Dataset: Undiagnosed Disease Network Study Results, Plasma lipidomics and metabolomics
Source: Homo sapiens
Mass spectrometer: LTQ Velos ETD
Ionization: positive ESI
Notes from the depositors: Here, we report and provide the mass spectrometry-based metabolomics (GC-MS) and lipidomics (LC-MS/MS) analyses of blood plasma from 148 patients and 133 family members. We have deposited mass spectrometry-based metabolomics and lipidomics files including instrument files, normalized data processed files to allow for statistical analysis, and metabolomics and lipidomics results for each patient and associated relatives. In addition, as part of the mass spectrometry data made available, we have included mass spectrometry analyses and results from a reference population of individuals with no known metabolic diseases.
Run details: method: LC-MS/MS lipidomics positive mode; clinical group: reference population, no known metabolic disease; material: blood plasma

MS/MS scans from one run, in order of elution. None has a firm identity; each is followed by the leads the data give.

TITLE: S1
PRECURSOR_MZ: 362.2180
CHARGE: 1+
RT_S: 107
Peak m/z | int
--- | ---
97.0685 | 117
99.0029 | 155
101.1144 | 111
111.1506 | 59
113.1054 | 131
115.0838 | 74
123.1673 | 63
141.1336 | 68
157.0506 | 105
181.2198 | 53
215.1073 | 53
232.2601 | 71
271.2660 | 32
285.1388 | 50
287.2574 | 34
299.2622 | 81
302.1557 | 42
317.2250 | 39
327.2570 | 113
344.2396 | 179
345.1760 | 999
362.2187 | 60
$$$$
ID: The ion is C17H32NO7+. This scan alone may not settle the call.

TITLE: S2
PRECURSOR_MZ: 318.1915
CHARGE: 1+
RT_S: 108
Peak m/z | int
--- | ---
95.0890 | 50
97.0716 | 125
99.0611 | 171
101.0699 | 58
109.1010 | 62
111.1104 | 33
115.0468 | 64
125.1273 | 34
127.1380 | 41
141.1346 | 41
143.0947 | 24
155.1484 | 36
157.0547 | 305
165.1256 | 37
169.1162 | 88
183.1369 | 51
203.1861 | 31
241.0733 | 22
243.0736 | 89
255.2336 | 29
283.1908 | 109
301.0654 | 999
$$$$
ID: The ion is C15H28NO6+. This scan alone may not settle the call. Some main peaks are unassigned, so the spectrum may be mixed.

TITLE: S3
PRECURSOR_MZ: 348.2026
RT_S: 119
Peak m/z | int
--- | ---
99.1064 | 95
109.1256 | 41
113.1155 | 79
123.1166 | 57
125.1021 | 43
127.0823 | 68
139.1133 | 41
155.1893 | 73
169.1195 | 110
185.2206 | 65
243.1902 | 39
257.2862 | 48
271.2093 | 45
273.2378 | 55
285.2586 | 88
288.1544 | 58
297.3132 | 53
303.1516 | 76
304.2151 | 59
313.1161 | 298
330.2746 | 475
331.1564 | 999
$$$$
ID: Tentative composition C16H30NO7+. This scan alone may not settle the call. Some main peaks are unassigned, so the spectrum may be mixed.

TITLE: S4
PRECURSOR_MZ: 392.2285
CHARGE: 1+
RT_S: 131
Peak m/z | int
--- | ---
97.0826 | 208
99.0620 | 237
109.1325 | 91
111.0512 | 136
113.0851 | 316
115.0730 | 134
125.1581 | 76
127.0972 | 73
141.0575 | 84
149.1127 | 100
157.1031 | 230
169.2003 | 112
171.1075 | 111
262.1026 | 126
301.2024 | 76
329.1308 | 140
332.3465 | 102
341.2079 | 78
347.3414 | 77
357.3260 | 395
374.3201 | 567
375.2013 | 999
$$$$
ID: Tentative composition C18H34NO8+. This scan alone may not settle the call. Some main peaks are unassigned, so the spectrum may be mixed.

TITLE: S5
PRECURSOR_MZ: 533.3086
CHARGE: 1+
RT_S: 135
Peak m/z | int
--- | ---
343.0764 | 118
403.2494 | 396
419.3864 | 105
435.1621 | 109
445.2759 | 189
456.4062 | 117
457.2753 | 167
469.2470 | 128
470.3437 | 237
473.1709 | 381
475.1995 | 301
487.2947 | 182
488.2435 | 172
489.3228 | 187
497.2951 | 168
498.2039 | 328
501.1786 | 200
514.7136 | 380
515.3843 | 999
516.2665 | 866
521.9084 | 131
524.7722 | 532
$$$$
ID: Tentative composition C28H46NaO8+. This scan alone may not settle the call. Some main peaks are unassigned, so the spectrum may be mixed.

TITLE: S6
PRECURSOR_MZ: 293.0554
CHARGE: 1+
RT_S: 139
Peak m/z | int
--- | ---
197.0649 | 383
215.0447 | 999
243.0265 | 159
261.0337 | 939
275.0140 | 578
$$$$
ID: Reads as inorganic or metal-containing ion. This scan alone may not settle the call. Estimated probability 0.78.

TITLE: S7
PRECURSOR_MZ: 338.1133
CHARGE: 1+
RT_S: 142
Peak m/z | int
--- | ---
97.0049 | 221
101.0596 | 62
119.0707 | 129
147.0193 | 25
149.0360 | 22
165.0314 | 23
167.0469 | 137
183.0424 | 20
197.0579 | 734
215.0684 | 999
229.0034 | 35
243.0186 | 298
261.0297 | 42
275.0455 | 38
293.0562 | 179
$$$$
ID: Candidate ion formulas, none certain: C14H22NNaO5P+ (84% of fragment height). Neutral losses: C2H7N to 293.0562. Low-mass fragments fit 119.0707 C5H11O3+.

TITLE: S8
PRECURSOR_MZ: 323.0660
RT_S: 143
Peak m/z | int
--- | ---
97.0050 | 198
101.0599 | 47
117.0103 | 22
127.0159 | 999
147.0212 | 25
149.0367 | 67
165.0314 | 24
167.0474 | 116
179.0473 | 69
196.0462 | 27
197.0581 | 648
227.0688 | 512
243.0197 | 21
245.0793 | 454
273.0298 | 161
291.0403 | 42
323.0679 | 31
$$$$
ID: Tentative composition C8H21O9P2+. Estimated probability 0.63.
Fragment ions: 323.0679 C8H21O9P2+ precursor; 291.0403 C7H17O8P2+; 273.0298 C7H15O7P2+; 227.0688 C7H16O6P+; 197.0581 C6H14O5P+; 179.0473 C6H12O4P+; 167.0474 C5H12O4P+; 149.0367 C5H10O3P+; 127.0159 C2H8O4P+; 101.0599 C5H9O2+; 97.0050 CH6O3P+

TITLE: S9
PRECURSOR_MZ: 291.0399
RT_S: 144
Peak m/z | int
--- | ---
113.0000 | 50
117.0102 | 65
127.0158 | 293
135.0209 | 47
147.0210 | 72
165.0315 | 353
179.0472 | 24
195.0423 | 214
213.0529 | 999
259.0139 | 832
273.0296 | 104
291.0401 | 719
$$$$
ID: Reads as metal adduct ion. Estimated probability 0.50.

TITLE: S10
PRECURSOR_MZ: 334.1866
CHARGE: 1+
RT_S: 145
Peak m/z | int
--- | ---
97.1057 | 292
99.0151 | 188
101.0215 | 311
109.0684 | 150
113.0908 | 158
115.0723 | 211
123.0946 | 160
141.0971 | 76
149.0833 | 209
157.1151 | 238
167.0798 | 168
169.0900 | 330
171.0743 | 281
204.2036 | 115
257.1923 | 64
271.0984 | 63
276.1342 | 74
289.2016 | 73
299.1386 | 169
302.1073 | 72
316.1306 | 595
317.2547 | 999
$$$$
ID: The ion is C15H28NO7+. This scan alone may not settle the call. Some main peaks are unassigned, so the spectrum may be mixed.

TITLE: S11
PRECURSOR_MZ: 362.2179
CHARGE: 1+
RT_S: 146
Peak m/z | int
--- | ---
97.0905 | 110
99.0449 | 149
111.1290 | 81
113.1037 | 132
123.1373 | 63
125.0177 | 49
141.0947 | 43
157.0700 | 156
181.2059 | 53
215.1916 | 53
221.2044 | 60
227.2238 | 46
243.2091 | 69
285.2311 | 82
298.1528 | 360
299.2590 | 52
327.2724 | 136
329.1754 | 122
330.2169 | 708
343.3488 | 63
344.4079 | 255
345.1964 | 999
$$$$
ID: The ion is C17H32NO7+. This scan alone may not settle the call.

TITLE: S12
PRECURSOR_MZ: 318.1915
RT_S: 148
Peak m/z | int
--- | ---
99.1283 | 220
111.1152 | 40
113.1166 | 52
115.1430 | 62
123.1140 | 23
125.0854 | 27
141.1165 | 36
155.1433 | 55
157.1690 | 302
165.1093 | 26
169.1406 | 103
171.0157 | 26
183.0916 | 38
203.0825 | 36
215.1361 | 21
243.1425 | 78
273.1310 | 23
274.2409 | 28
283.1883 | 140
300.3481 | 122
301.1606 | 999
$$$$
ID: The ion is C15H28NO6+. This scan alone may not settle the call.

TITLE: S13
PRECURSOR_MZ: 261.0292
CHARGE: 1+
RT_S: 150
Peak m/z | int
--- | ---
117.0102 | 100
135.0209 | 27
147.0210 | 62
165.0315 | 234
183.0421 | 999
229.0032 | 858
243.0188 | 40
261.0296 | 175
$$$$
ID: Reads as calcium adduct ion (CaC8H13O7+). Estimated probability 0.67.

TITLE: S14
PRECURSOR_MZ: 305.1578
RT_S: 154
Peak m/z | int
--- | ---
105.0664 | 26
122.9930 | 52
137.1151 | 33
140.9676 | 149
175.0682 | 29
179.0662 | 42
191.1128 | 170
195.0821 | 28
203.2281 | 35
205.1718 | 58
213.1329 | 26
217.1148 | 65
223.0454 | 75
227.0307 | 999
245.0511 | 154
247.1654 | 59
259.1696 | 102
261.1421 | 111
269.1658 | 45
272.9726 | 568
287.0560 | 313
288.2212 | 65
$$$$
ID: The ion is C12H26NaO7+. Another ion of the same compound would help confirm this.

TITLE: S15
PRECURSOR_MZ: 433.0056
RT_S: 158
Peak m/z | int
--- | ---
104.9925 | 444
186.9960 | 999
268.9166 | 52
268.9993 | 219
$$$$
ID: Reads as salt cluster ion (C10H15O10Na6+). Estimated probability 0.87.

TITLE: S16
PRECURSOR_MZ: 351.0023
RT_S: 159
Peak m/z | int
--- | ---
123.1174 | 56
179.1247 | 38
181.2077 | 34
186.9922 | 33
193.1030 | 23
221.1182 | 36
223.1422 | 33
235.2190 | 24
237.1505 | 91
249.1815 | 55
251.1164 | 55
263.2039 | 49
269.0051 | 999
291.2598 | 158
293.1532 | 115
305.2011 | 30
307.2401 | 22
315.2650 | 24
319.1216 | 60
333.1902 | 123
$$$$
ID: Reads as salt cluster ion (C8H12O8Na5+). This scan alone may not settle the call. Estimated probability 0.86.

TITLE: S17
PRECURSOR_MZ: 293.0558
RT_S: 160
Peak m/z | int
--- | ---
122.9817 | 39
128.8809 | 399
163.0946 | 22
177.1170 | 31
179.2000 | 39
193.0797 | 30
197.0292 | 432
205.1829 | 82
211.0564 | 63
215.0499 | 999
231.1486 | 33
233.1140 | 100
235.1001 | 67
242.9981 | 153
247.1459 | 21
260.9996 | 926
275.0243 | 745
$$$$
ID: Reads as inorganic or metal-containing ion. This scan alone may not settle the call. Estimated probability 0.78.

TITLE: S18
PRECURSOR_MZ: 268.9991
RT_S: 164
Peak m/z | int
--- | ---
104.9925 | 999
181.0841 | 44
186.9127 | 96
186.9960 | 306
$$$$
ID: Tentative composition C10H7Cl2N4O+. This scan alone may not settle the call. Some main peaks are unassigned, so the spectrum may be mixed.

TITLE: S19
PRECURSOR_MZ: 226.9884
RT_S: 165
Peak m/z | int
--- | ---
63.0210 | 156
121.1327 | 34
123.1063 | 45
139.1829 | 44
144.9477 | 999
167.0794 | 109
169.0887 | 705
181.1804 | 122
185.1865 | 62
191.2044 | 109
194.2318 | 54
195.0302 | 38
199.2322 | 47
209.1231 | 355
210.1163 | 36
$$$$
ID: Reads as inorganic or metal-containing ion. This scan alone may not settle the call. Estimated probability 0.78.

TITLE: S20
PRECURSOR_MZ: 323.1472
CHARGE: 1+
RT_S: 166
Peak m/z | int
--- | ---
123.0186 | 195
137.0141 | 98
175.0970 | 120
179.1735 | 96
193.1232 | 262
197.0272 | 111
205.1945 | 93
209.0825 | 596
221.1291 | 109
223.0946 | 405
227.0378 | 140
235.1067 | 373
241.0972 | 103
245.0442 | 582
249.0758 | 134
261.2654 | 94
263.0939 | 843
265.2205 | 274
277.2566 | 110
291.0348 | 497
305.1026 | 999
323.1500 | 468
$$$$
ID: Tentative composition C15H24NaO6+. This scan alone may not settle the call. Some main peaks are unassigned, so the spectrum may be mixed.

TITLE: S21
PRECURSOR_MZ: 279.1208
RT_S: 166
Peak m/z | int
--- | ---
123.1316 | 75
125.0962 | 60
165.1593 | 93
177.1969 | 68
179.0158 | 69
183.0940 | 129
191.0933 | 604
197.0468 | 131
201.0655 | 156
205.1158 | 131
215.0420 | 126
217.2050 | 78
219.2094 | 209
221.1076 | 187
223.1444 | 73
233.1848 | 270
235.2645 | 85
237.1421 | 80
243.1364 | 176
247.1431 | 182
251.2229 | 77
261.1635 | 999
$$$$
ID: Tentative composition C13H20NaO5+. This scan alone may not settle the call. Some main peaks are unassigned, so the spectrum may be mixed.

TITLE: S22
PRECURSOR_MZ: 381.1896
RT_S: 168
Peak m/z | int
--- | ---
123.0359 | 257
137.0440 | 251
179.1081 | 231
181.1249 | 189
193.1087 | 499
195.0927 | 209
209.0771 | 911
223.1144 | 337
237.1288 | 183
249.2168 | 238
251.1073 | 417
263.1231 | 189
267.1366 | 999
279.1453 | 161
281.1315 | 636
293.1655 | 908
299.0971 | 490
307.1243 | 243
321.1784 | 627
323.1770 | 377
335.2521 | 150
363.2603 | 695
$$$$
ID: Tentative composition C18H30NaO7+. This scan alone may not settle the call. Some main peaks are unassigned, so the spectrum may be mixed.
